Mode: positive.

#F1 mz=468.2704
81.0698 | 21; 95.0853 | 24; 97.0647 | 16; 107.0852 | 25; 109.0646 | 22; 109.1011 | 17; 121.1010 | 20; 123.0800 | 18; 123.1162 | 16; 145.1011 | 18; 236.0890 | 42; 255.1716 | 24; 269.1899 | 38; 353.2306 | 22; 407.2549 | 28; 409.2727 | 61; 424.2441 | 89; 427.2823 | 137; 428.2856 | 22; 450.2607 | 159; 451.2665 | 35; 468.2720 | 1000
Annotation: Likely formula C26H39NO5 ([M+Na]+, ion C26H39NNaO5+). Another ion of the same compound would help confirm this. Estimated probability 0.76. RT 5.4 min.
Assigned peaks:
- 81.0698: C6H9+
- 95.0853: C7H11+
- 97.0647: C6H9O+
- 107.0852: C8H11+
- 109.0646: C7H9O+
- 109.1011: C8H13+
- 123.0800: C8H11O+
- 123.1162: C9H15+
- 145.1011: C11H13+
- 236.0890: C10H15NNaO4+
- 255.1716: C16H24NaO+
- 269.1899: C19H25O+
- 353.2306: C20H33O5+
- 407.2549: C25H36NaO3+
- 424.2441: C24H35NNaO4+
- 450.2607: C26H37NNaO4+
- 468.2720: C26H39NNaO5+ (precursor)

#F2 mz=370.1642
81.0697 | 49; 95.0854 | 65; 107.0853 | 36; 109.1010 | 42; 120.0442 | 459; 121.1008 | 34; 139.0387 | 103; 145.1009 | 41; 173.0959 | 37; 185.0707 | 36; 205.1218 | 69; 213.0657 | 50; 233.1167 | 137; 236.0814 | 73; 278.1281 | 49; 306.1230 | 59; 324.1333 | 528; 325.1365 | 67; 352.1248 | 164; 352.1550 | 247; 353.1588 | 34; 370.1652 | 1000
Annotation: Best ion formula, uncertain: C21H24NO5+. RT 5.3 min.

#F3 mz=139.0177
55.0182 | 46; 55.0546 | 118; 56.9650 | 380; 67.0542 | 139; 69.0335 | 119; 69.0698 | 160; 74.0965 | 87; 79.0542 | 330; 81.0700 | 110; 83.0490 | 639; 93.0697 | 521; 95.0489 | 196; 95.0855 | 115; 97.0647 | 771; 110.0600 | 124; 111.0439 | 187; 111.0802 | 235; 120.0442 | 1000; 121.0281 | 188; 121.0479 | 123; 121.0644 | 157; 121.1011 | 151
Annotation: Reads as calcium adduct ion (CaC4H7N2O+). This scan alone may not settle the call. Estimated probability 0.77. RT 5.4 min.

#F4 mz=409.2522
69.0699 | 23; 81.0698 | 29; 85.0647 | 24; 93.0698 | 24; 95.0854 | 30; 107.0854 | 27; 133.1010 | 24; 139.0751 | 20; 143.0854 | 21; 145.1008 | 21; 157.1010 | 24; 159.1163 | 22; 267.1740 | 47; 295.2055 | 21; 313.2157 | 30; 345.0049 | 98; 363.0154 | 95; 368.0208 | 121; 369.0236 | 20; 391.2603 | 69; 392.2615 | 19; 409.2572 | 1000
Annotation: Low-mass fragments fit 159.1163 C12H15+, 157.1010 C12H13+, 145.1008 C11H13+, 143.0854 C11H11+, 139.0751 C8H11O2+, 133.1010 C10H13+, 107.0854 C8H11+, 95.0854 C7H11+, 93.0698 C7H9+, 85.0647 C5H9O+, 81.0698 C6H9+, 69.0699 C5H9+. Formula: undetermined. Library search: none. RT 5.5 min.

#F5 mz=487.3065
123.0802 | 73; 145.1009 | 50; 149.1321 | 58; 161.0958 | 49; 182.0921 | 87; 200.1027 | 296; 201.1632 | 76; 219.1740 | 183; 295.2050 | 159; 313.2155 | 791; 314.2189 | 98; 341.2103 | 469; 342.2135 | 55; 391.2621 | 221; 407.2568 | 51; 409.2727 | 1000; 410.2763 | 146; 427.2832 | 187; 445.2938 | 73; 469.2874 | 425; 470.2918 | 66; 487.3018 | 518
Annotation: Best ion formula, uncertain: C29H43O6+. This scan alone may not settle the call. Estimated probability 0.65. RT 5.3 min.
Assigned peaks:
- 123.0802: C8H11O+
- 145.1009: C11H13+
- 149.1321: C11H17+
- 161.0958: C11H13O+
- 201.1632: C15H21+
- 219.1740: C15H23O+
- 295.2050: C21H27O+
- 313.2155: C21H29O2+
- 341.2103: C22H29O3+
- 391.2621: C27H35O2+
- 407.2568: C27H35O3+
- 409.2727: C27H37O3+
- 427.2832: C27H39O4+
- 445.2938: C27H41O5+
- 487.3018: C29H43O6+ (precursor)

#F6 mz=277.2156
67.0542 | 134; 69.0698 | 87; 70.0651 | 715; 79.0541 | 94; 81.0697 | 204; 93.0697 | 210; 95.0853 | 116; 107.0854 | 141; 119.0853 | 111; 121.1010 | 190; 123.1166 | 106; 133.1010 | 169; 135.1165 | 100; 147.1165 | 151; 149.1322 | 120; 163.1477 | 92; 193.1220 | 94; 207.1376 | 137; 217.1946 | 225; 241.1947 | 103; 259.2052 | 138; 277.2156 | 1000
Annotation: Mass differences fit H2O to 259.2052, 2 H2O to 241.1947, C2H4O2 to 217.1946. Low-mass fragments fit 163.1477 C12H19+, 149.1322 C11H17+, 147.1165 C11H15+, 135.1165 C10H15+, 133.1010 C10H13+, 123.1166 C9H15+, 119.0853 C9H11+, 107.0854 C8H11+, 95.0853 C7H11+, 93.0697 C7H9+, 81.0697 C6H9+, 79.0541 C6H7+, 70.0651 C4H8N+, 69.0698 C5H9+, 67.0542 C5H7+. Commonly read as 70.0651 (proline immonium), though other structures fit. Formula: undetermined. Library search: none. RT 5.4 min.

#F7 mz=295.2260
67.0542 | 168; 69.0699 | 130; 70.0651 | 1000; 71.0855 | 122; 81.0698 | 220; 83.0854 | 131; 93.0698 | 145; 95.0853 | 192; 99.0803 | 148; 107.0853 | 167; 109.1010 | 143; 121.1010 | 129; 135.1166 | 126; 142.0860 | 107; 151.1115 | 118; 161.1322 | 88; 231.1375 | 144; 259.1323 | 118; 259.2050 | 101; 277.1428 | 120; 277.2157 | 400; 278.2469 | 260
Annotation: Mass differences fit H2O to 277.2157, 2 H2O to 259.2050. Low-mass fragments fit 161.1322 C12H17+, 151.1115 C10H15O+, 135.1166 C10H15+, 109.1010 C8H13+, 107.0853 C8H11+, 99.0803 C6H11O+, 95.0853 C7H11+, 93.0698 C7H9+, 83.0854 C6H11+, 81.0698 C6H9+, 71.0855 C5H11+, 70.0651 C4H8N+, 69.0699 C5H9+, 67.0542 C5H7+. Commonly read as 70.0651 (proline immonium), though other structures fit. Formula: undetermined. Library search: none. RT 5.3 min.

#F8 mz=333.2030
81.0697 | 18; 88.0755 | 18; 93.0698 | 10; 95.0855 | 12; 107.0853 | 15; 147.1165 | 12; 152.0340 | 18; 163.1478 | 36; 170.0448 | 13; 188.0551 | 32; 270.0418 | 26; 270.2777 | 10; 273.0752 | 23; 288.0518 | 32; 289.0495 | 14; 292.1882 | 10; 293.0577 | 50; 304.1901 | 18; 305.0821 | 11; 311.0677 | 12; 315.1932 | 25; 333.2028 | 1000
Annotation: Composition C18H30NaO4+; not identified further. This scan alone may not settle the call. RT 5.4 min.

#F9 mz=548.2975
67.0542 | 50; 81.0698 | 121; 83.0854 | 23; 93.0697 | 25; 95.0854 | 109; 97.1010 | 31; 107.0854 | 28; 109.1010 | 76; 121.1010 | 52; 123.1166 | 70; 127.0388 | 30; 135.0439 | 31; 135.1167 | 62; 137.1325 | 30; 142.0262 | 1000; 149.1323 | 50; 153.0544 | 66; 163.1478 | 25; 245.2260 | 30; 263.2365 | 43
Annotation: [M+H]+ of C26H46NO9P; best candidate, uncertain: AKML D, CC1CCCC=CCCCCCCCCC(O)C(O)C2OC2C(OP(=O)(O)OCCN)CC=CC(=O)O1. Estimated probability 0.67. RT 5.5 min.
Assigned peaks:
- 67.0542: C5H7+
- 81.0698: C6H9+
- 95.0854: C7H11+
- 109.1010: C8H13+
- 123.1166: C9H15+
- 135.1167: C10H15+
- 142.0262: C2H9NO4P+
- 149.1323: C11H17+
- 153.0544: C8H9O3+
- 263.2365: C18H31O+
Ranked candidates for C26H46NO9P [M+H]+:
- AKML D, CC1CCCC=CCCCCCCCCC(O)C(O)C2OC2C(OP(=O)(O)OCCN)CC=CC(=O)O1: 67%
- something else: 33%

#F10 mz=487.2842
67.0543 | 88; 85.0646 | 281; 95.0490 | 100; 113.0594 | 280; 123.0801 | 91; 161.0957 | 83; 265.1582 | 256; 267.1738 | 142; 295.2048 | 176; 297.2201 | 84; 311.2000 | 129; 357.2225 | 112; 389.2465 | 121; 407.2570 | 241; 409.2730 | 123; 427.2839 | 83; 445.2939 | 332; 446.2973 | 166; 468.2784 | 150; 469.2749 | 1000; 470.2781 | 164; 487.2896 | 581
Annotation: Mass differences fit H2O to 469.2749. Low-mass fragments fit 123.0801 C8H11O+, 113.0594 C6H9O2+, 95.0490 C6H7O+, 85.0646 C5H9O+, 67.0543 C5H7+. Formula: undetermined. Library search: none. RT 5.2 min.

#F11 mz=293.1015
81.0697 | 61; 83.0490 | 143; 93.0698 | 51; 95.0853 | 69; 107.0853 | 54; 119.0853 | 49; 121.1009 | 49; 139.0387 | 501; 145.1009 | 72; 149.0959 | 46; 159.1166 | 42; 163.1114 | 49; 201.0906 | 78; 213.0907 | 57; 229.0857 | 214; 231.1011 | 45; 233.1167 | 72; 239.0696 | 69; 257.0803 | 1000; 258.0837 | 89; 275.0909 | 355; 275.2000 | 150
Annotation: Tentatively Altenuene, COc1cc(O)c2c(c1)C1=CC(O)C(O)CC1(C)OC2=O or a related isomer (C15H16O6, [M+H]+). Estimated probability 0.70. RT 5.3 min.
Assigned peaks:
- 81.0697: C6H9+
- 83.0490: C5H7O+
- 93.0698: C7H9+
- 95.0853: C7H11+
- 107.0853: C8H11+
- 119.0853: C9H11+
- 139.0387: C7H7O3+
- 145.1009: C11H13+
- 149.0959: C10H13O+
- 159.1166: C12H15+
- 163.1114: C11H15O+
- 201.0906: C13H13O2+
- 213.0907: C14H13O2+
- 229.0857: C14H13O3+
- 231.1011: C14H15O3+
- 239.0696: C15H11O3+
- 257.0803: C15H13O4+
- 275.0909: C15H15O5+
Ranked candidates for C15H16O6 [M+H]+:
- Altenuene, COc1cc(O)c2c(c1)C1=CC(O)C(O)CC1(C)OC2=O: 48%
- something else: 52%

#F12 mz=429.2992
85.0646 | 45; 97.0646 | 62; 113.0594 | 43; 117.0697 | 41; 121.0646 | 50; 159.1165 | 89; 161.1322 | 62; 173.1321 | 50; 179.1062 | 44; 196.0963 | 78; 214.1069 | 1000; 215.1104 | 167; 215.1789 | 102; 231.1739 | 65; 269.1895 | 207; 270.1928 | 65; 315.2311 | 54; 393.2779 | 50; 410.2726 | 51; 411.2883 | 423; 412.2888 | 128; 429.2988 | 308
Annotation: Composition C27H41O4+; not identified further. This scan alone may not settle the call. Some main peaks are unassigned, so the spectrum may be mixed. RT 5.3 min.

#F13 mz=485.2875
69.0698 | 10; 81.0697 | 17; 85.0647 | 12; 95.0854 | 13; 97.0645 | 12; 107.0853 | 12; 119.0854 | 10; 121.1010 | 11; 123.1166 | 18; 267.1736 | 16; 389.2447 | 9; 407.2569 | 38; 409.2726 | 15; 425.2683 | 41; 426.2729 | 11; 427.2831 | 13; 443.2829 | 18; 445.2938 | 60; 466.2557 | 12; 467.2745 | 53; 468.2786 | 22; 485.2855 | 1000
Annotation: Likely formula C27H42O6 ([M+Na]+, ion C27H42NaO6+). Estimated probability 0.74. RT 5.4 min.
Assigned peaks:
- 69.0698: C5H9+
- 81.0697: C6H9+
- 85.0647: C5H9O+
- 95.0854: C7H11+
- 97.0645: C6H9O+
- 107.0853: C8H11+
- 119.0854: C9H11+
- 123.1166: C9H15+
- 267.1736: C19H23O+
- 407.2569: C27H35O3+
- 409.2726: C27H37O3+
- 425.2683: C27H37O4+
- 427.2831: C27H39O4+
- 445.2938: C27H41O5+
- 467.2745: C27H40NaO5+
- 485.2855: C27H42NaO6+ (precursor)

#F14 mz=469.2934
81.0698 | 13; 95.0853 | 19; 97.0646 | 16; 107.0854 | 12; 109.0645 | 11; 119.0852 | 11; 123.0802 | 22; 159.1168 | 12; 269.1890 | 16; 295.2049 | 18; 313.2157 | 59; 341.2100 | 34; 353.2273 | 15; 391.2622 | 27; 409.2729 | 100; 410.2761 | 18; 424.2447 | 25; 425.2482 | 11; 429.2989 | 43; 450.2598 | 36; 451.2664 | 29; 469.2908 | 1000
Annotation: Best ion formula, uncertain: C27H42NaO5+. Another ion of the same compound would help confirm this. Estimated probability 0.64. RT 5.3 min.
Assigned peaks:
- 81.0698: C6H9+
- 95.0853: C7H11+
- 97.0646: C6H9O+
- 107.0854: C8H11+
- 109.0645: C7H9O+
- 119.0852: C9H11+
- 123.0802: C8H11O+
- 159.1168: C12H15+
- 269.1890: C19H25O+
- 295.2049: C21H27O+
- 313.2157: C21H29O2+
- 341.2100: C22H29O3+
- 391.2622: C27H35O2+
- 409.2729: C27H37O3+
- 429.2989: C27H41O4+
- 469.2908: C27H42NaO5+ (precursor)

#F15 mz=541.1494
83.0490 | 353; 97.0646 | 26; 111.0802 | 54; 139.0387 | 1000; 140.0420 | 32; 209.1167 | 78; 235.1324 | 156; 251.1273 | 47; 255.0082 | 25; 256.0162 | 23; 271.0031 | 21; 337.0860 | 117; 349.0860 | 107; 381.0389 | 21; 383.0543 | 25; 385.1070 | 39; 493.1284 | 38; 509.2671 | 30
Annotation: Low-mass fragments fit 139.0387 C7H7O3+, 111.0802 C7H11O+, 83.0490 C5H7O+. Ranked ion formulas (unconfirmed): C19H29N2O16+ 0.44. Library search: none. RT 5.3 min.

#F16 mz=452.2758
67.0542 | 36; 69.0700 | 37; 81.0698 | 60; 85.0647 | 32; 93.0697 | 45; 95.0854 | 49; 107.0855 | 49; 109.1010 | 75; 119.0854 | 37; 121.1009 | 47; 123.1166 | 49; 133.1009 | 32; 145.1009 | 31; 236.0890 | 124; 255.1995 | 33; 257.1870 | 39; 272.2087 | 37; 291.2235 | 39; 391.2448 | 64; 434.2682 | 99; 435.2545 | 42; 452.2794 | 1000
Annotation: Low-mass fragments fit 145.1009 C11H13+, 133.1009 C10H13+, 123.1166 C9H15+, 119.0854 C9H11+, 109.1010 C8H13+, 107.0855 C8H11+, 95.0854 C7H11+, 93.0697 C7H9+, 85.0647 C5H9O+, 81.0698 C6H9+, 69.0700 C5H9+, 67.0542 C5H7+. Formula: undetermined. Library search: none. RT 5.5 min.

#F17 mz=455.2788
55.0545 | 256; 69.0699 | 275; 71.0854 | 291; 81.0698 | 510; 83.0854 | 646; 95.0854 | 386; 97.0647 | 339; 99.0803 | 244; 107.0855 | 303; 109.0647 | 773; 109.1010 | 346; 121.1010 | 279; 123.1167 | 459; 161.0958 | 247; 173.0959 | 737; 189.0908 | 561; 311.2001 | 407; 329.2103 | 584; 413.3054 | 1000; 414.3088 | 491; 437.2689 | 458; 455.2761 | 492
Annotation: Best ion formula, uncertain: C28H39O5+. Estimated probability 0.58. RT 5.3 min.
Assigned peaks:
- 55.0545: C4H7+
- 69.0699: C5H9+
- 71.0854: C5H11+
- 81.0698: C6H9+
- 83.0854: C6H11+
- 95.0854: C7H11+
- 97.0647: C6H9O+
- 99.0803: C6H11O+
- 107.0855: C8H11+
- 109.0647: C7H9O+
- 109.1010: C8H13+
- 123.1167: C9H15+
- 161.0958: C11H13O+
- 173.0959: C12H13O+
- 189.0908: C12H13O2+
- 311.2001: C21H27O2+
- 329.2103: C21H29O3+
- 437.2689: C28H37O4+
- 455.2761: C28H39O5+ (precursor)
Ranked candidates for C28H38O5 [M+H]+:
- withanolide B, CC1=C(C)C(=O)OC(C(C)C2CCC3C4C5OC5C5(O)CC=CC(=O)C5(C)C4CCC23C)C1: 21%
- something else: 79%

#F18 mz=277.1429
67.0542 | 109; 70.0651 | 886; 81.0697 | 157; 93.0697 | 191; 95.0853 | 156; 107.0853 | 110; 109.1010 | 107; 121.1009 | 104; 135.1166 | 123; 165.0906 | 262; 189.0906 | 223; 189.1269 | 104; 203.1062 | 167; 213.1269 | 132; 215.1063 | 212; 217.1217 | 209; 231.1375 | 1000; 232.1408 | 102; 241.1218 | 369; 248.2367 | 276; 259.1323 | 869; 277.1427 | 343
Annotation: Mass differences fit H2O to 259.1323, 2 H2O to 241.1218, CH2O2 to 231.1375, C2H4O2 to 217.1217. Low-mass fragments fit 135.1166 C10H15+, 109.1010 C8H13+, 107.0853 C8H11+, 95.0853 C7H11+, 93.0697 C7H9+, 81.0697 C6H9+, 70.0651 C4H8N+, 67.0542 C5H7+. Commonly read as 70.0651 (proline immonium), though other structures fit. Formula: undetermined. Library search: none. RT 5.2 min.

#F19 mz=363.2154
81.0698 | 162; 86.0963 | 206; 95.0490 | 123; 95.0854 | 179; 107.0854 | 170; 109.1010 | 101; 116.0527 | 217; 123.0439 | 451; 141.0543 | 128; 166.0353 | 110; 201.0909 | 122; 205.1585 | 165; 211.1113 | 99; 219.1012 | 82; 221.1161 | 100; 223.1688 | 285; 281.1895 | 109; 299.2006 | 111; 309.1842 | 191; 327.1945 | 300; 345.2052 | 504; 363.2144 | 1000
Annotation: Mass differences fit H2O to 345.2052, 2 H2O to 327.1945, 3 H2O to 309.1842, CH2O2 + H2O to 299.2006. Low-mass fragments fit 141.0543 C7H9O3+, 123.0439 C7H7O2+, 109.1010 C8H13+, 107.0854 C8H11+, 95.0854 C7H11+, 95.0490 C6H7O+, 86.0963 C5H12N+, 81.0698 C6H9+. Commonly read as 86.0963 (leucine or isoleucine immonium), though other structures fit. Formula: undetermined. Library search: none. RT 5.4 min.

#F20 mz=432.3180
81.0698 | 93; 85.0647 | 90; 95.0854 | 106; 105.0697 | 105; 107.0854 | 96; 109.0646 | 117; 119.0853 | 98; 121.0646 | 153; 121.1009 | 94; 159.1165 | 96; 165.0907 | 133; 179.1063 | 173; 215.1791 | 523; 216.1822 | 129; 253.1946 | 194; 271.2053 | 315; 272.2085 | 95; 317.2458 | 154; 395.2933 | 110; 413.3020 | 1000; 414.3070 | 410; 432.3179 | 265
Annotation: Composition C27H43O4+; not identified further. The selected precursor is its M+1 isotope peak. Estimated probability 0.90. RT 5.2 min.

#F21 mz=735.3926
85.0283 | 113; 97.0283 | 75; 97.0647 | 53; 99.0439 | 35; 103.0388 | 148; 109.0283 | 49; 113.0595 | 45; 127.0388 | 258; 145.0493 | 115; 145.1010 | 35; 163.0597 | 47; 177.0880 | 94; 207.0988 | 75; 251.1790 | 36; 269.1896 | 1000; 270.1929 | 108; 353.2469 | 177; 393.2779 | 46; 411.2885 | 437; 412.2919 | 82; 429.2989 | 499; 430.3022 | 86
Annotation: Likely formula C39H58O13 ([M+H]+, ion C39H59O13+). Estimated probability 0.87. RT 5.5 min.
Assigned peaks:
- 85.0283: C4H5O2+
- 97.0283: C5H5O2+
- 97.0647: C6H9O+
- 103.0388: C4H7O3+
- 109.0283: C6H5O2+
- 113.0595: C6H9O2+
- 127.0388: C6H7O3+
- 145.0493: C6H9O4+
- 163.0597: C6H11O5+
- 269.1896: C19H25O+
- 353.2469: C24H33O2+
- 393.2779: C27H37O2+
- 411.2885: C27H39O3+
- 429.2989: C27H41O4+

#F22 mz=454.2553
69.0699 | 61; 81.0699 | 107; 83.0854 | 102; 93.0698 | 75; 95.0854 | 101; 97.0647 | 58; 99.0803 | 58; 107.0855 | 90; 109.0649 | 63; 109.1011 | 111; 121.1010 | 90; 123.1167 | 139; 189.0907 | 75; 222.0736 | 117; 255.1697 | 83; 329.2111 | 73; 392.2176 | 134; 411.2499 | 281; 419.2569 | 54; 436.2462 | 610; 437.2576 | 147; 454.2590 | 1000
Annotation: Mass differences fit HNCO to 411.2499. Ranked ion formulas (unconfirmed): C20H41NO8P+ 0.71; C25H37NNaO5+ 0.22. Top candidate: [M+H]+ of C20H40NO8P. If C20H41NO8P+: peaks explained: 436.2462 C20H39NO7P+, 411.2499 C19H40O7P+, 392.2176 C18H35NO6P+, 189.0907 C12H13O2+, 123.1167 C9H15+, 109.1011 C8H13+, 109.0649 C7H9O+, 107.0855 C8H11+, 99.0803 C6H11O+, 97.0647 C6H9O+, 95.0854 C7H11+, 93.0698 C7H9+, 83.0854 C6H11+, 81.0699 C6H9+, 69.0699 C5H9+. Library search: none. RT 5.4 min.

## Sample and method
Organism: Alternaria
Instrument: Q Exactive
Preparation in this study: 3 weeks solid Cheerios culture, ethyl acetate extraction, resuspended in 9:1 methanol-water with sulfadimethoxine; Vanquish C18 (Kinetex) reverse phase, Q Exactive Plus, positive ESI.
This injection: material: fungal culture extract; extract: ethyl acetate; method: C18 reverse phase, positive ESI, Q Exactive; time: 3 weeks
Title: Chemical and Genetic Fungal Diversity
Keywords: LCMS, ALTERNARIA
Repository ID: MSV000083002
